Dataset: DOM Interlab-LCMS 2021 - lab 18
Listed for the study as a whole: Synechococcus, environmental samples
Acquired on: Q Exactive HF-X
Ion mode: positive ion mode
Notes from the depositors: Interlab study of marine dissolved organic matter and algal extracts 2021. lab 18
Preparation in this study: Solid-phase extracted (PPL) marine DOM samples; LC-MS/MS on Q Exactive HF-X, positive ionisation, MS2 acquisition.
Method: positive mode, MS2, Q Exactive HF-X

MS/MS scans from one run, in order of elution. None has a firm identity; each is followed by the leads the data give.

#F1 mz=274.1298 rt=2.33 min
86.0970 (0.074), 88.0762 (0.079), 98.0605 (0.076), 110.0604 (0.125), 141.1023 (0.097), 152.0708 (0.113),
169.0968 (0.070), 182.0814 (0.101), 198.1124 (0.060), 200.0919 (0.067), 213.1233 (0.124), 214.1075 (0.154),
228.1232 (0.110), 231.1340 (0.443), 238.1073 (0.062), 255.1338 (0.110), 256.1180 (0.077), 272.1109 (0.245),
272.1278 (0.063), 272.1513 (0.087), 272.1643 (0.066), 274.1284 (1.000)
Precursor loses H2O to 256.1180, 2 H2O to 238.1073, CH2O2 to 228.1232, C2H4O2 to 214.1075. Small ions: 98.0605 C5H8NO+, 88.0762 C4H10NO+, 86.0970 C5H12N+. Often a marker: 86.0970 (leucine or isoleucine immonium); isomers are possible.

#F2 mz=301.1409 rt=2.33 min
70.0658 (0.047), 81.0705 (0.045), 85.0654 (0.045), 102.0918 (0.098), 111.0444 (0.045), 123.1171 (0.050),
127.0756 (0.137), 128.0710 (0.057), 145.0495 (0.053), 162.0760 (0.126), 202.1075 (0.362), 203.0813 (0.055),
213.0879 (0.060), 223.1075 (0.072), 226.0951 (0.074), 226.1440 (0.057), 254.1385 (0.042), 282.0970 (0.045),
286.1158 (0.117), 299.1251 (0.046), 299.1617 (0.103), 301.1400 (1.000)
Ranked ion formulas (unconfirmed): C13H21N2O6+, score 0.90. The first would be C13H20N2O6 as [M+H]+. Assuming C13H21N2O6+: assigned ions: 226.1440 C12H20NO3+, 223.1075 C11H15N2O3+, 213.0879 C9H13N2O4+, 203.0813 C11H11N2O2+, 202.1075 C9H16NO4+, 162.0760 C6H12NO4+, 145.0495 C6H9O4+, 128.0710 C6H10NO2+, 127.0756 C7H11O2+, 123.1171 C9H15+, 111.0444 C6H7O2+, 102.0918 C5H12NO+, 85.0654 C5H9O+, 81.0705 C6H9+, 70.0658 C4H8N+.

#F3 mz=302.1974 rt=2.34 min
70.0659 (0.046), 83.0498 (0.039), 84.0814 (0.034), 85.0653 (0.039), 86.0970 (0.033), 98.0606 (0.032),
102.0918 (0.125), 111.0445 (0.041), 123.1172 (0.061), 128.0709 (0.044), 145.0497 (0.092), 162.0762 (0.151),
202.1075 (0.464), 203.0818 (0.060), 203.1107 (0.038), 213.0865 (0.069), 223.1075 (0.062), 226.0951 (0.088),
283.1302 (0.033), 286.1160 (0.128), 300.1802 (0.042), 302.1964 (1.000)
Best ion formula, uncertain: C15H28NO5+.
Possible structures for C15H27NO5 [M+H]+ (probability): CC1(C)CC(O)CC(C)(C)N1CCOC(=O)CCC(=O)O (18%) | CC1(C)CC(O)CC(C)(C)N1CCOC(=O)CCOC=O (17%) | something else (65%)
Annotated peaks: 302.1964 C15H28NO5+ precursor | 202.1075 C9H16NO4+ | 162.0762 C6H12NO4+ | 145.0497 C6H9O4+ | 128.0709 C6H10NO2+ | 123.1172 C9H15+ | 111.0445 C6H7O2+ | 102.0918 C5H12NO+ | 98.0606 C5H8NO+ | 86.0970 C5H12N+ | 85.0653 C5H9O+ | 84.0814 C5H10N+ | 83.0498 C5H7O+ | 70.0659 C4H8N+

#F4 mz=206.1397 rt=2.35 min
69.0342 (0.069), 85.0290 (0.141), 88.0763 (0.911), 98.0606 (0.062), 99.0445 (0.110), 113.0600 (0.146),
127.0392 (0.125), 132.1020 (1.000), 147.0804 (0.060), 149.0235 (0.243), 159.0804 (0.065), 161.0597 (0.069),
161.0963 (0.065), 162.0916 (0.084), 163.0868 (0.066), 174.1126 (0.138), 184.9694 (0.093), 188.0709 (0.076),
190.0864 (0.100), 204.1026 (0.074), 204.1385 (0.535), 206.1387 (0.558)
Best ion formula, uncertain: C9H20NO4+.
Annotated peaks: 206.1387 C9H20NO4+ precursor | 174.1126 C8H16NO3+ (CH4O lost) | 132.1020 C6H14NO2+ (C3H6O2 lost) | 113.0600 C6H9O2+ (C3H11NO2 lost) | 99.0445 C5H7O2+ | 98.0606 C5H8NO+ | 88.0763 C4H10NO+ | 85.0290 C4H5O2+ | 69.0342 C4H5O+

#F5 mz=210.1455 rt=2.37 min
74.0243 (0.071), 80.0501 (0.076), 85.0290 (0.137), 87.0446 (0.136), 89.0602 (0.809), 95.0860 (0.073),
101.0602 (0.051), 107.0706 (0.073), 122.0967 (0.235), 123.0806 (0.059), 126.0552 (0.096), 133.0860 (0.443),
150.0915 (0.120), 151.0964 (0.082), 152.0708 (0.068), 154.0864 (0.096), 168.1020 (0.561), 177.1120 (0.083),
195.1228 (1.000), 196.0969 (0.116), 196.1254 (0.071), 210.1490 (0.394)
Small ions: 107.0706 C4H11O3+, 101.0602 C5H9O2+, 89.0602 C4H9O2+, 87.0446 C4H7O2+, 74.0243 C2H4NO2+. Often a marker: 89.0602 (polyethylene glycol unit); isomers are possible.

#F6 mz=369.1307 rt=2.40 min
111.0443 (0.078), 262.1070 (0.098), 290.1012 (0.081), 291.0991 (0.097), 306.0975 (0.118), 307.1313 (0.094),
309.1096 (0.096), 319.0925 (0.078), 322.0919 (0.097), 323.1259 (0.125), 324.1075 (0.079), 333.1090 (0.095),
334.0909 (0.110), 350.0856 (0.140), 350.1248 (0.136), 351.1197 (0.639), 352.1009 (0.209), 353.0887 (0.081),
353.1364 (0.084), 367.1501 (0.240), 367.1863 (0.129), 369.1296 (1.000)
Best ion formula, uncertain: C16H21N2O8+.
Annotated peaks: 369.1296 C16H21N2O8+ precursor | 351.1197 C16H19N2O7+ (H2O lost) | 333.1090 C16H17N2O6+ (2 H2O lost) | 324.1075 C15H18NO7+ (CH3NO lost) | 323.1259 C15H19N2O6+ (CH2O2 lost) | 322.0919 C15H16NO7+ (CH5NO lost) | 319.0925 C15H15N2O6+ (CH6O2 lost) | 309.1096 C14H17N2O6+ (C2H4O2 lost) | 307.1313 C15H19N2O5+ (CH2O3 lost) | 306.0975 C15H16NO6+ (CH5NO2 lost) | 291.0991 C14H15N2O5+ (C2H6O3 lost) | 290.1012 C12H18O8+• | 262.1070 C14H16NO4+ | 111.0443 C6H7O2+

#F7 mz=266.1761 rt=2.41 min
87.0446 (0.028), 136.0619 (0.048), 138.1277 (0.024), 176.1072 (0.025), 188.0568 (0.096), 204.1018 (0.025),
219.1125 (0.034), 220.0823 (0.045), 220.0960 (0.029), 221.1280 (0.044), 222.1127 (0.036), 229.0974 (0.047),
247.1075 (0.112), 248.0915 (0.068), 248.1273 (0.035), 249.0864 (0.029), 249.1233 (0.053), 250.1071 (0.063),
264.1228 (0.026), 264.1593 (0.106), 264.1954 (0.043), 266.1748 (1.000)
Best ion formula, uncertain: C15H24NO3+.

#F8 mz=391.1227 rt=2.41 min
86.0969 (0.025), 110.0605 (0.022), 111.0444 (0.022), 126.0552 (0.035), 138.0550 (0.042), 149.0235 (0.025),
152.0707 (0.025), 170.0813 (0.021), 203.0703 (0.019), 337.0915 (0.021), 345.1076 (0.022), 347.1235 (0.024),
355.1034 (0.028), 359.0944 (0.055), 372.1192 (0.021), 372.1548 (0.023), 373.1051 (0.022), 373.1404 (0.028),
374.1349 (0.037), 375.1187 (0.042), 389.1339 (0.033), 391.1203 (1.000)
Precursor loses 3 H2O to 337.0915. Small ions: 110.0605 C6H8NO+, 86.0969 C5H12N+. Often a marker: 86.0969 (leucine or isoleucine immonium); isomers are possible.
